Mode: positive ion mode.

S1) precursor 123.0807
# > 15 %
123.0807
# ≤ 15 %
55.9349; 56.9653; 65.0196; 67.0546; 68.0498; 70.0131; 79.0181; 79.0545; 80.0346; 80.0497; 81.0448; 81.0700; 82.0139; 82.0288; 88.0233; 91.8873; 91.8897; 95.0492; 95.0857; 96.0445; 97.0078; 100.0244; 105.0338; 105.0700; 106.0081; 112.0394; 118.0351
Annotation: Likely formula C8H10O ([M+H]+, ion C8H11O+). Eluted at 1.4 min.

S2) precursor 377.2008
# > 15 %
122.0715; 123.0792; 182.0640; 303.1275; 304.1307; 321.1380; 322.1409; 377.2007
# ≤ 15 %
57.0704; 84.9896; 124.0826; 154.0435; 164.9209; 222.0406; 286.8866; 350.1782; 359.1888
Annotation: Neutral losses: C4H8 to 321.1380. Tentative formulas, best first: C19H29N4O2S+ (score 0.77, explains 69%). If right, neutral C19H28N4O2S, [M+H]+. Assuming C19H29N4O2S+: fragments: 321.1380 C15H21N4O2S+, 303.1275 C15H19N4OS+, 182.0640 C9H12NOS+, 154.0435 C6H8N3S+, 122.0715 C6H8N3+, 57.0704 C4H9+. Eluted at 1.4 min.

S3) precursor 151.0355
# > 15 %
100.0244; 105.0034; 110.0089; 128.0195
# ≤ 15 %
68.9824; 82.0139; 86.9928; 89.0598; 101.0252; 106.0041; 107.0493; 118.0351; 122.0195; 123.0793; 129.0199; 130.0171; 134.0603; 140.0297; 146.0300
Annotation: Likely magnesium adduct ion: MgC5H7N2O2+. Confidence 0.79. Eluted at 1.4 min.

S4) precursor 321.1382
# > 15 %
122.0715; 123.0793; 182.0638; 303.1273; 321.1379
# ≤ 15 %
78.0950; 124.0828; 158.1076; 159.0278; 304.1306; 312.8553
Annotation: Neutral losses: H2O to 303.1273. Tentative formulas, best first: C15H21N4O2S+ (score 0.81, explains 69%). If right, neutral C15H20N4O2S, [M+H]+. Assuming C15H21N4O2S+: assigned ions: 303.1273 C15H19N4OS+, 182.0638 C9H12NOS+, 122.0715 C6H8N3+. Eluted at 1.4 min.

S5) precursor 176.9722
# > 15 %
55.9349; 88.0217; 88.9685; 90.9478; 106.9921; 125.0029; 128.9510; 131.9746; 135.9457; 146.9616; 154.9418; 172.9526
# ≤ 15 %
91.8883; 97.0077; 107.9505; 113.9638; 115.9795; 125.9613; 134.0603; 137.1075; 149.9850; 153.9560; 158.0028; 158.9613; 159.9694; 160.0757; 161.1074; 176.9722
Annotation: Likely inorganic or metal-containing ion. Confidence 0.80. Eluted at 1.5 min.

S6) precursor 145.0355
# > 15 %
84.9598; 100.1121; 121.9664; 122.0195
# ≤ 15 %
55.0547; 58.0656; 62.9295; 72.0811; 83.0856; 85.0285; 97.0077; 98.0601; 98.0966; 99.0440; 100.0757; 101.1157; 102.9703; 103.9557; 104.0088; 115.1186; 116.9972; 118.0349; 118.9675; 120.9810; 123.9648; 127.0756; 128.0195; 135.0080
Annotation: By mass alone: 99.0440 C5H7O2+, 85.0285 C4H5O2+. Eluted at 1.5 min.

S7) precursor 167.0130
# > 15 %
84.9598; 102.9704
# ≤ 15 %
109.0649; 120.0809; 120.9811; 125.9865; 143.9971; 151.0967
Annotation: Likely inorganic or metal-containing ion. Confidence 0.80. Eluted at 1.6 min.

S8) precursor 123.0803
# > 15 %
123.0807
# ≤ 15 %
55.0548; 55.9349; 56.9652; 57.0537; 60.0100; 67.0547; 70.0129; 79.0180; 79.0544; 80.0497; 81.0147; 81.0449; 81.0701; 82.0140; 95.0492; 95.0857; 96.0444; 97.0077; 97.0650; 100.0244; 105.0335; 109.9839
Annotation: Likely formula C8H10O ([M+H]+, ion C8H11O+). Eluted at 1.6 min.

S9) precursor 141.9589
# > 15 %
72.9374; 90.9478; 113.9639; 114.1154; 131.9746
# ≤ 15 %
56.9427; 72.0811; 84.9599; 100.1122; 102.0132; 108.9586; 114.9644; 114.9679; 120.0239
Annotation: Likely inorganic or metal-containing ion. Confidence 0.80. Eluted at 1.6 min.

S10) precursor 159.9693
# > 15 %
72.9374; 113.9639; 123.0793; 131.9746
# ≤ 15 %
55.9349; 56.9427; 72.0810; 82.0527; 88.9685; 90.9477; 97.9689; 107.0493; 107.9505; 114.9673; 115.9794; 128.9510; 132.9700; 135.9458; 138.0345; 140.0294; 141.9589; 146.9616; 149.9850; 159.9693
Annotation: Likely inorganic or metal-containing ion. Confidence 0.80. Eluted at 1.6 min.

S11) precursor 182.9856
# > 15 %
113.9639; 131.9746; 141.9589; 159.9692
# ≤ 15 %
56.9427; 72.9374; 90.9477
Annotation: Likely inorganic or metal-containing ion. Confidence 0.80. Eluted at 1.6 min.

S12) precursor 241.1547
# > 15 %
70.0655 [C4H8N+]; 84.0809 [C5H10N+]; 134.0967 [C9H12N+]; 197.1288 [C10H17N2O2+ loss of C2H4O]; 241.1545 [precursor]
# ≤ 15 %
67.0722; 68.0498 [C4H6N+]; 69.0521; 71.0687; 84.0091; 84.9598; 86.0966; 94.0398; 100.0759; 101.0598; 113.0600; 129.1027 [C6H13N2O+]; 130.0865 [C6H12NO2+]; 135.1001; 152.1072 [C9H14NO+ loss of C3H7NO2]; 178.0866 [C10H12NO2+ loss of C2H9NO]; 198.1129 [C10H16NO3+ loss of C2H5N]; 224.0918
Annotation: Likely formula C12H20N2O3 ([M+H]+, ion C12H21N2O3+). Likely class: Carboxylic acids and derivatives. Confidence 0.79. Eluted at 1.7 min.
Structure candidates for C12H20N2O3 [M+H]+, most likely first: O=C(NC1(C(=O)O)CCCCC1)C1CCCN1: 0.19; 6-amino-2-(hex-5-ynoylamino)hexanoic acid, C#CCCCC(=O)NC(CCCCN)C(=O)O: 0.12; O=C(CC1CCCN1)NC1(C(=O)O)CCCC1: 0.03; something else: 0.66

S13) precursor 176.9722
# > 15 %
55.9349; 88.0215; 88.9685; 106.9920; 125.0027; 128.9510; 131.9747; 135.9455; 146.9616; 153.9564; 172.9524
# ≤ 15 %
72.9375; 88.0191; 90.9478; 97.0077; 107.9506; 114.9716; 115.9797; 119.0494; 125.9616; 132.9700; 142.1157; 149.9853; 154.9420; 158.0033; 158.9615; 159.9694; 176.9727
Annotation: Likely inorganic or metal-containing ion. Confidence 0.80. Eluted at 1.7 min.

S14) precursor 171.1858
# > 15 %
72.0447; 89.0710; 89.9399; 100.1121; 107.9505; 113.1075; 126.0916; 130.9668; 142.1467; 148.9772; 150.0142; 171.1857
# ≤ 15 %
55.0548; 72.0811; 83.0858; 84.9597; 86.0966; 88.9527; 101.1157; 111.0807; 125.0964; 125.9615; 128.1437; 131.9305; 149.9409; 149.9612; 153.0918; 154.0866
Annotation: Likely formula C10H22N2 ([M+H]+, ion C10H23N2+). Much of the strong signal is not assigned to this ion. Eluted at 1.7 min.

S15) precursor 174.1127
# > 15 %
106.9921; 125.0027; 156.1019 [C8H14NO2+ loss of H2O]
# ≤ 15 %
55.0547; 69.0702 [C5H9+]; 72.0811 [C4H10N+]; 74.0240; 78.9973; 80.0578; 87.0442 [C4H7O2+ loss of C4H9NO]; 95.0858 [C7H11+ loss of CH5NO3]; 97.0078; 97.0650 [C6H9O+ loss of C2H7NO2]; 98.0966; 100.1122 [C6H14N+ loss of C2H2O3]; 110.0604; 110.0966 [C7H12N+ loss of CH2O2 + H2O]; 111.0808 [C7H11O+ loss of CH5NO2]; 126.0916; 128.1073 [C7H14NO+ loss of CH2O2]; 128.1438; 132.9031; 138.0919 [C8H12NO+ loss of 2 H2O]; 139.0758 [C8H11O2+ loss of H2O + NH3]; 151.9379; 157.1055; 158.0032; 174.1132 [precursor]
Annotation: Likely formula C8H15NO3 ([M+H]+, ion C8H16NO3+). Confidence 0.79. Eluted at 1.7 min.
Structure candidates for C8H15NO3 [M+H]+, most likely first: 8-amino-3-oxooctanoic acid, NCCCCCC(=O)CC(=O)O: 0.10; something else: 0.90
